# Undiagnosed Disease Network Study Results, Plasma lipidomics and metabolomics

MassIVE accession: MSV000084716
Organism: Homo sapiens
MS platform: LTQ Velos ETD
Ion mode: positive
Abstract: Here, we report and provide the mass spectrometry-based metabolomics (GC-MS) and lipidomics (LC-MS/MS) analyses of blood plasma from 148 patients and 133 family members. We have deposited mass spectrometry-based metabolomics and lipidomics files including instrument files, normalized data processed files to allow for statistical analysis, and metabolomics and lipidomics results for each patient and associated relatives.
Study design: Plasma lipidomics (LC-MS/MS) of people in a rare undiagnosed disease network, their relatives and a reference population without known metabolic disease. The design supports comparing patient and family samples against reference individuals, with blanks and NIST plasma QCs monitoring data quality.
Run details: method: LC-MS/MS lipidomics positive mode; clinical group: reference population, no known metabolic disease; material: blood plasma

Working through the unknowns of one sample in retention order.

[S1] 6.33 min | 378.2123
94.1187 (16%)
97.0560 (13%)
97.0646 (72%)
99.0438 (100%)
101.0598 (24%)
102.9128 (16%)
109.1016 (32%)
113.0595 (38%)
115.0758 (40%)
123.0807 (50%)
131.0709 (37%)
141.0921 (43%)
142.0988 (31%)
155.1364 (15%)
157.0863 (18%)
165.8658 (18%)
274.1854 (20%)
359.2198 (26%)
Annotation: Best ion formula, uncertain: C17H32NO8+. This spectrum alone may not be enough to confirm it.
Peak assignments: 157.0863: C8H13O3+; 131.0709: C6H11O3+; 123.0807: C8H11O+; 115.0758: C6H11O2+; 113.0595: C6H9O2+; 109.1016: C8H13+; 101.0598: C5H9O2+; 99.0438: C5H7O2+; 97.0646: C6H9O+

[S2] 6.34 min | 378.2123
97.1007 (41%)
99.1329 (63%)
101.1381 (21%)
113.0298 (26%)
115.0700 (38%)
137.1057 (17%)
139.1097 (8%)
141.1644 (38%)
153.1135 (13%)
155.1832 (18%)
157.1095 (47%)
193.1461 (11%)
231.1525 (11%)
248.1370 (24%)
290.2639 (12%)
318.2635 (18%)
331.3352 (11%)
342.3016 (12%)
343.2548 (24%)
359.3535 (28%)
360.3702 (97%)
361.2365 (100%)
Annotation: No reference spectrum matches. No formula scored well. Low-mass fragments fit 153.1135 C7H13N4+, 141.1644 C10H21+, 97.1007 C7H13+.

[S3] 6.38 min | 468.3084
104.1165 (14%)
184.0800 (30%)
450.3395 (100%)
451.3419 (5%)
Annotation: Ion formula C22H47NO7P+; adduct and structure open. A better scan would help confirm this. Much of the strong signal is not assigned to this ion.

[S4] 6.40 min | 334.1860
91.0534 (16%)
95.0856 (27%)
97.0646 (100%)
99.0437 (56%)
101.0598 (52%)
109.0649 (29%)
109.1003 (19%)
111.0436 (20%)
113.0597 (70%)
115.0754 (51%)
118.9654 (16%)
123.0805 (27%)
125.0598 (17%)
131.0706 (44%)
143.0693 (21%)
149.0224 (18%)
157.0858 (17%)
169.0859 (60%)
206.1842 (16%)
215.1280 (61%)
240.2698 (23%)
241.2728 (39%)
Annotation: Likely formula C15H24O7 ([M+NH4]+, ion C15H28NO7+). A better scan would help confirm this.
Peak assignments: 215.1280: C11H19O4+; 169.0859: C9H13O3+; 157.0858: C8H13O3+; 149.0224: C8H5O3+; 131.0706: C6H11O3+; 125.0598: C7H9O2+; 123.0805: C8H11O+; 115.0754: C6H11O2+; 113.0597: C6H9O2+; 111.0436: C6H7O2+; 109.1003: C8H13+; 109.0649: C7H9O+; 101.0598: C5H9O2+; 99.0437: C5H7O2+; 97.0646: C6H9O+; 95.0856: C7H11+; 91.0534: C7H7+

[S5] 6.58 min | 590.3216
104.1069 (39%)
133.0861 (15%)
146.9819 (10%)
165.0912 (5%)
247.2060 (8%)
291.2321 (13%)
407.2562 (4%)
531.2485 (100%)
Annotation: A weak lead: LPC 22:6, C30H50NO7P, [M+Na]+.
Peak assignments: 531.2485: C27H41NaO7P+; 291.2321: C19H31O2+; 247.2060: C17H27O+; 165.0912: C10H13O2+; 146.9819: C2H5NaO4P+; 104.1069: C5H14NO+

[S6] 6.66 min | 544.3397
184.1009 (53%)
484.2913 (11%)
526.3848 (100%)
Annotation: Best ion formula, uncertain: C28H51NO7P+. A better scan would help confirm this. Much of the strong signal is not assigned to this ion.

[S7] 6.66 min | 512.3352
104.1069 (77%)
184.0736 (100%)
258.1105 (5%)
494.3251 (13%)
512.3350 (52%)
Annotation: A weak lead: LPC 16:0;O, C24H50NO8P, [M+H]+.
Peak assignments: 512.3350: C24H51NO8P+ (precursor); 494.3251: C24H49NO7P+; 258.1105: C8H21NO6P+; 184.0736: C5H15NO4P+; 104.1069: C5H14NO+

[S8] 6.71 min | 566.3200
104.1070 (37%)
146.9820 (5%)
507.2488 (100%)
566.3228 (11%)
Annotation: Probably LPC 20:4, C28H50NO7P, as [M+Na]+.
Peak assignments: 566.3228: C28H50NNaO7P+ (precursor); 507.2488: C25H41NaO7P+; 146.9820: C2H5NaO4P+; 104.1070: C5H14NO+

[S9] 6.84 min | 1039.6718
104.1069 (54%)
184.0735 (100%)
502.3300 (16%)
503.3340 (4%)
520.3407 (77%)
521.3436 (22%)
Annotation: Best ion formula, uncertain: C52H101N2O14P2+.
Peak assignments: 184.0735: C5H15NO4P+; 104.1069: C5H14NO+

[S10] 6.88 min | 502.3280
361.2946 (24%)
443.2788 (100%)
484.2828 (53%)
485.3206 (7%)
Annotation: Probably LPC O-18:4, C26H48NO6P, as [M+H]+. A better scan would help confirm this.
Peak assignments: 443.2788: C23H42NO5P+•

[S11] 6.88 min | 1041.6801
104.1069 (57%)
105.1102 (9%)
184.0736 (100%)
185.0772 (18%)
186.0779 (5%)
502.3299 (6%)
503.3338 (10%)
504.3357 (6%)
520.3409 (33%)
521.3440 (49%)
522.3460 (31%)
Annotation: Best ion formula, uncertain: C52H101N2O14P2+. What was isolated is the M+2 isotope of that ion.

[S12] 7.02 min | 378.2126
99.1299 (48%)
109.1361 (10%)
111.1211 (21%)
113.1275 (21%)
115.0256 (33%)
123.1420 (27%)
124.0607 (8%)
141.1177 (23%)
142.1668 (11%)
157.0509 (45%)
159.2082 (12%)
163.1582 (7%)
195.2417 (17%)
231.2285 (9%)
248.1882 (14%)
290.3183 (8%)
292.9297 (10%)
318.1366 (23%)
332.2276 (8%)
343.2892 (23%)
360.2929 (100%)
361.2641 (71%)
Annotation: Best ion formula, uncertain: C17H32NO8+. A better scan would help confirm this. Much of the strong signal is not assigned to this ion.

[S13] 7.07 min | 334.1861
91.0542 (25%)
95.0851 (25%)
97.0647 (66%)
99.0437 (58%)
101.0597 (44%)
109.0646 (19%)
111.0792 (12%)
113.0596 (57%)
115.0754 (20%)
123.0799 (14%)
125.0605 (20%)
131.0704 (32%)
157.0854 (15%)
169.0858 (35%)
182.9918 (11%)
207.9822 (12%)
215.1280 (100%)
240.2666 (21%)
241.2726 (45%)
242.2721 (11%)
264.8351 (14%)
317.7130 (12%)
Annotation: Likely formula C15H24O7 ([M+NH4]+, ion C15H28NO7+). A better scan would help confirm this.
Peak assignments: 215.1280: C11H19O4+; 169.0858: C9H13O3+; 157.0854: C8H13O3+; 131.0704: C6H11O3+; 125.0605: C7H9O2+; 123.0799: C8H11O+; 115.0754: C6H11O2+; 113.0596: C6H9O2+; 109.0646: C7H9O+; 101.0597: C5H9O2+; 99.0437: C5H7O2+; 97.0647: C6H9O+; 95.0851: C7H11+; 91.0542: C7H7+

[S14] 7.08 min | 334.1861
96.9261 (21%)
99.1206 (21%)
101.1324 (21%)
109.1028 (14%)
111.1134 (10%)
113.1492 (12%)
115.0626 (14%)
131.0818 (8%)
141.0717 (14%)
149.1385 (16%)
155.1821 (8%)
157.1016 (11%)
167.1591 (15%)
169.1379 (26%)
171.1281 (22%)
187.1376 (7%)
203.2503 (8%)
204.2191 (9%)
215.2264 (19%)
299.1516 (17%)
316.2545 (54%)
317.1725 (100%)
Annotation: Ion formula C15H28NO7+; adduct and structure open. A better scan would help confirm this. Much of the strong signal is not assigned to this ion.

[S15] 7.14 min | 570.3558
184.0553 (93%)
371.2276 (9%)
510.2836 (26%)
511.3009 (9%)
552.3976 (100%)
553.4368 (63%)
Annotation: Best ion formula, uncertain: C30H53NO7P+. A better scan would help confirm this. Much of the strong signal is not assigned to this ion.
